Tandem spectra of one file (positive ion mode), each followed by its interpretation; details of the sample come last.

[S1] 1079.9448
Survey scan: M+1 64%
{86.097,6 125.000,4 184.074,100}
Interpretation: Best ion formula, uncertain: C65H128N2O7P+. Confidence 0.71. It comes off at 1272 s. CE 27.5.
Peak assignments: 184.074 C5H15NO4P+; 125.000 C2H6O4P+; 86.097 C5H12N+

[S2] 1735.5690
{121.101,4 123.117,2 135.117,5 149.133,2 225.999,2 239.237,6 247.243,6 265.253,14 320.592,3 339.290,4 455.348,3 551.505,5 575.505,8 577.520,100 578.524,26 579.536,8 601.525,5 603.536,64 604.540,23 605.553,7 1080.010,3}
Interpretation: Composition C110H208NO12+; not identified further. Another ion of the same compound would help confirm this. Some main peaks are unassigned, so the spectrum may be mixed. It comes off at 1271 s. CE 27.5.

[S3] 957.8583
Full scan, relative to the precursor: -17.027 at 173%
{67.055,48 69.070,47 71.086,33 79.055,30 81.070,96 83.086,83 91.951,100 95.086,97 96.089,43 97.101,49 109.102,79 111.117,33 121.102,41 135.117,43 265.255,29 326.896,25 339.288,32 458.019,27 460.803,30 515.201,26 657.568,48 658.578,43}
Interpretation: Best ion formula, uncertain: C60H113N2O6+. Another ion of the same compound would help confirm this. Confidence 0.71. It comes off at 1272 s. CE 27.5.
Peak assignments: 658.578 C42H76NO4+; 339.288 C21H39O3+; 265.255 C18H33O+; 135.117 C10H15+; 121.102 C9H13+; 111.117 C8H15+; 109.102 C8H13+; 97.101 C7H13+; 95.086 C7H11+; 83.086 C6H11+; 81.070 C6H9+; 79.055 C6H7+; 71.086 C5H11+; 69.070 C5H9+; 67.055 C5H7+

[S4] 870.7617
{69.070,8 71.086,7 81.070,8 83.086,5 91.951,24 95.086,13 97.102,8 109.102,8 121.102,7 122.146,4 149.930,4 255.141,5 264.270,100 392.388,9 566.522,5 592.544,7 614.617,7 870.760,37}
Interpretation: Best ion formula, uncertain: C56H101O6+. The selected precursor is its M+1 isotope peak. It comes off at 1275 s. CE 27.5.

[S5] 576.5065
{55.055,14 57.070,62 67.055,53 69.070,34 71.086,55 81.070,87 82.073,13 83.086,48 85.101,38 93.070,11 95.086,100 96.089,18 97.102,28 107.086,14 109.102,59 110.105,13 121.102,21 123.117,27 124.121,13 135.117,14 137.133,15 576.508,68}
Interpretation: By mass alone: 137.133 C10H17+, 135.117 C10H15+, 123.117 C9H15+, 121.102 C9H13+, 109.102 C8H13+, 107.086 C8H11+, 97.102 C7H13+, 95.086 C7H11+, 93.070 C7H9+, 85.101 C6H13+, 83.086 C6H11+, 81.070 C6H9+, 71.086 C5H11+, 69.070 C5H9+, 67.055 C5H7+, 57.070 C4H9+, 55.055 C4H7+. It comes off at 1269 s. CE 27.5.

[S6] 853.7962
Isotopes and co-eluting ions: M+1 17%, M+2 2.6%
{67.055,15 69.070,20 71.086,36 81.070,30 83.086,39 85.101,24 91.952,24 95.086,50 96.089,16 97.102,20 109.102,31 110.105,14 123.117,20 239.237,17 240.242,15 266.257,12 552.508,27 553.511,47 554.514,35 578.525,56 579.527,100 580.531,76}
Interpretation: Best ion formula, uncertain: C52H105N2O6+. Another ion of the same compound would help confirm this. Confidence 0.84. It comes off at 1266 s. CE 27.5.
Peak assignments: 580.531 C36H70NO4+; 554.514 C34H68NO4+; 239.237 C16H31O+; 123.117 C9H15+; 109.102 C8H13+; 97.102 C7H13+; 95.086 C7H11+; 85.101 C6H13+; 83.086 C6H11+; 81.070 C6H9+; 71.086 C5H11+; 69.070 C5H9+; 67.055 C5H7+

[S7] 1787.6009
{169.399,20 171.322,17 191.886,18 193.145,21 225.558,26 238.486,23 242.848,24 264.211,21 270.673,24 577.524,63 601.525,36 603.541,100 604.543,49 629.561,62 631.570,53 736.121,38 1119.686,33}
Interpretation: Composition C114H212NO12+; not identified further. Another ion of the same compound would help confirm this. Some main peaks are unassigned, so the spectrum may be mixed. It comes off at 1272 s. CE 27.5.

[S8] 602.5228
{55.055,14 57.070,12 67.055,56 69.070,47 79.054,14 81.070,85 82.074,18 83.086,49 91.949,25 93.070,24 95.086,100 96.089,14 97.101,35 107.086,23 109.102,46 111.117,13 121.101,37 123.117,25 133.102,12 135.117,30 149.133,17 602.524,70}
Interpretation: By mass alone: 149.133 C11H17+, 135.117 C10H15+, 133.102 C10H13+, 123.117 C9H15+, 121.101 C9H13+, 111.117 C8H15+, 109.102 C8H13+, 107.086 C8H11+, 97.101 C7H13+, 95.086 C7H11+, 93.070 C7H9+, 83.086 C6H11+, 81.070 C6H9+, 79.054 C6H7+, 69.070 C5H9+, 67.055 C5H7+, 57.070 C4H9+, 55.055 C4H7+. Formula candidates: C37H68N3O3+ 0.09. It comes off at 1269 s. CE 27.5.

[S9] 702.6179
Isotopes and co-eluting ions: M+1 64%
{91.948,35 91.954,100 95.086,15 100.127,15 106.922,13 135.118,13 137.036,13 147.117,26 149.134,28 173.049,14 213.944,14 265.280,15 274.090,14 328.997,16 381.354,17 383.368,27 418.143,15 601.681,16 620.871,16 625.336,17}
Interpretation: By mass alone: 149.134 C11H17+, 147.117 C11H15+, 135.118 C10H15+, 95.086 C7H11+. It comes off at 1267 s. CE 27.5.

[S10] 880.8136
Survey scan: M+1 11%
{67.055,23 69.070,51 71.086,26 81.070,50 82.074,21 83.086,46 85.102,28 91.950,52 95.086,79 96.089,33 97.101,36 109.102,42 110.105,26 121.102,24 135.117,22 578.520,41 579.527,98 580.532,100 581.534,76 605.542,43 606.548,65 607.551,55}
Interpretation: By mass alone: 135.117 C10H15+, 121.102 C9H13+, 109.102 C8H13+, 97.101 C7H13+, 95.086 C7H11+, 85.102 C6H13+, 83.086 C6H11+, 81.070 C6H9+, 71.086 C5H11+, 69.070 C5H9+, 67.055 C5H7+. It comes off at 1272 s. CE 27.5.

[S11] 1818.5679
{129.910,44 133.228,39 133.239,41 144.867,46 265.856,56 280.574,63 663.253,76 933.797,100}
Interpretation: Best ion formula, uncertain: C118H209O12+. Another ion of the same compound would help confirm this. Some main peaks are unassigned, so the spectrum may be mixed. It comes off at 1272 s. CE 27.5.

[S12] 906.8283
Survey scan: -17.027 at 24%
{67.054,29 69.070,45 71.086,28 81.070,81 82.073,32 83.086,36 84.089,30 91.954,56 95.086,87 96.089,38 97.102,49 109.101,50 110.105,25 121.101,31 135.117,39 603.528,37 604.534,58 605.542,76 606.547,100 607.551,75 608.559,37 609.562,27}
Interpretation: By mass alone: 135.117 C10H15+, 121.101 C9H13+, 109.101 C8H13+, 97.102 C7H13+, 95.086 C7H11+, 83.086 C6H11+, 81.070 C6H9+, 71.086 C5H11+, 69.070 C5H9+, 67.054 C5H7+. It comes off at 1272 s. CE 27.5.

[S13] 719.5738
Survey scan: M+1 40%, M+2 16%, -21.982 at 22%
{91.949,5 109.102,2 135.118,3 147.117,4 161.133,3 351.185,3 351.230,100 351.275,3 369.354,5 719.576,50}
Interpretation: Likely the lipid CE 22:6 (C49H76O2, [M+Na]+). Confidence 0.76. It comes off at 1269 s. CE 27.5.
Peak assignments: 719.576 C49H76NaO2+ (precursor); 369.354 C27H45+

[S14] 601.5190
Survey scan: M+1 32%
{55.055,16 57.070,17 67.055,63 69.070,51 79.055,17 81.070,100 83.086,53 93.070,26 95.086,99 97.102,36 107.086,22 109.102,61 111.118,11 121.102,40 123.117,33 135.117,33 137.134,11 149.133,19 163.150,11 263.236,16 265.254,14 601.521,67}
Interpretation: C39H69O4+; most likely C39H70O5 as [M+H-H2O]+. No structure assigned. Likely class: Glycerolipids. Confidence 0.90. It comes off at 1269 s. CE 27.5.
Peak assignments: 601.521 C39H69O4+ (precursor); 265.254 C18H33O+; 263.236 C18H31O+; 163.150 C12H19+; 149.133 C11H17+; 137.134 C10H17+; 135.117 C10H15+; 123.117 C9H15+; 121.102 C9H13+; 111.118 C8H15+; 109.102 C8H13+; 107.086 C8H11+; 97.102 C7H13+; 95.086 C7H11+; 93.070 C7H9+; 83.086 C6H11+; 81.070 C6H9+; 79.055 C6H7+; 69.070 C5H9+; 67.055 C5H7+; 57.070 C4H9+; 55.055 C4H7+

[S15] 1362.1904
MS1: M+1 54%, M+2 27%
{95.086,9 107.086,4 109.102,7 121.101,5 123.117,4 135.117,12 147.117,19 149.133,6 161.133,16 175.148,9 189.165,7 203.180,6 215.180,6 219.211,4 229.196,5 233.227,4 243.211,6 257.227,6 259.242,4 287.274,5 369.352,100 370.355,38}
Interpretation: By mass alone: 161.133 C12H17+, 149.133 C11H17+, 147.117 C11H15+, 135.117 C10H15+, 109.102 C8H13+, 95.086 C7H11+. It comes off at 1269 s. CE 27.5.

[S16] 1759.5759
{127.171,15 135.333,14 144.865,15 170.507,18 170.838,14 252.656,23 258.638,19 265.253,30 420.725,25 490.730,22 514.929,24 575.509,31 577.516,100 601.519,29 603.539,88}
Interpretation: Best ion formula, uncertain: C112H208NO12+. Another ion of the same compound would help confirm this. Some main peaks are unassigned, so the spectrum may be mixed. It comes off at 1267 s. CE 27.5.

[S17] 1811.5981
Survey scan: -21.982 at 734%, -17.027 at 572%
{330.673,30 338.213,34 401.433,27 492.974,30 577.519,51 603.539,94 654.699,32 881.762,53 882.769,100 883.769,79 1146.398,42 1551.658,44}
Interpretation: Composition C116H212NO12+; not identified further. Another ion of the same compound would help confirm this. Some main peaks are unassigned, so the spectrum may be mixed. It comes off at 1267 s. CE 27.5.

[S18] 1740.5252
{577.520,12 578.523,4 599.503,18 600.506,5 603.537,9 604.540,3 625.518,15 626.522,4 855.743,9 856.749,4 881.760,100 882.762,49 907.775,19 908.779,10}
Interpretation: Composition C110H204NaO12+; not identified further. Another ion of the same compound would help confirm this. Some main peaks are unassigned, so the spectrum may be mixed. It comes off at 1269 s. CE 27.5.

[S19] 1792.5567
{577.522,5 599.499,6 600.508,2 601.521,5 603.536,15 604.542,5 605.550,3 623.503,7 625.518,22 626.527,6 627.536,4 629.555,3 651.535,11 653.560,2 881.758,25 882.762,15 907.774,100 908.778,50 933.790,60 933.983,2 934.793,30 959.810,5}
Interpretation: Composition C114H208NaO12+; not identified further. Another ion of the same compound would help confirm this. Some main peaks are unassigned, so the spectrum may be mixed. It comes off at 1269 s. CE 27.5.

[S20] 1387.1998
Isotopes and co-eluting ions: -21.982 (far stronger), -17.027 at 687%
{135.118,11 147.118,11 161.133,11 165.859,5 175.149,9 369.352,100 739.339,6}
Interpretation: By mass alone: 147.118 C11H15+, 135.118 C10H15+. It comes off at 1274 s. CE 27.5.

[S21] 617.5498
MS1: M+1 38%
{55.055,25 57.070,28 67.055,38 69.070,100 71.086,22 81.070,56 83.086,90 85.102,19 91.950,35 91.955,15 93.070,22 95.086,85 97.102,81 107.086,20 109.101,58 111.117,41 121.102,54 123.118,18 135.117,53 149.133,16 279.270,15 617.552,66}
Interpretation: Best ion formula, uncertain: C40H73O4+. It comes off at 1275 s. CE 27.5.
Peak assignments: 617.552 C40H73O4+ (precursor); 279.270 C19H35O+; 149.133 C11H17+; 135.117 C10H15+; 123.118 C9H15+; 121.102 C9H13+; 111.117 C8H15+; 109.101 C8H13+; 107.086 C8H11+; 97.102 C7H13+; 95.086 C7H11+; 93.070 C7H9+; 85.102 C6H13+; 83.086 C6H11+; 81.070 C6H9+; 71.086 C5H11+; 69.070 C5H9+; 67.055 C5H7+; 57.070 C4H9+; 55.055 C4H7+

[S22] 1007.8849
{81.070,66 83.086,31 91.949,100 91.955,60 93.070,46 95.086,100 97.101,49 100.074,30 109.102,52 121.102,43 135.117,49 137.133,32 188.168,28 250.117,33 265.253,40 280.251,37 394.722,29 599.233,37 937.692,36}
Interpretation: Best ion formula, uncertain: C65H116NO6+. It comes off at 1275 s. CE 27.5.

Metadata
Acquired on: Thermo Q Exactive Orbitrap
Run type: pooled QC
Run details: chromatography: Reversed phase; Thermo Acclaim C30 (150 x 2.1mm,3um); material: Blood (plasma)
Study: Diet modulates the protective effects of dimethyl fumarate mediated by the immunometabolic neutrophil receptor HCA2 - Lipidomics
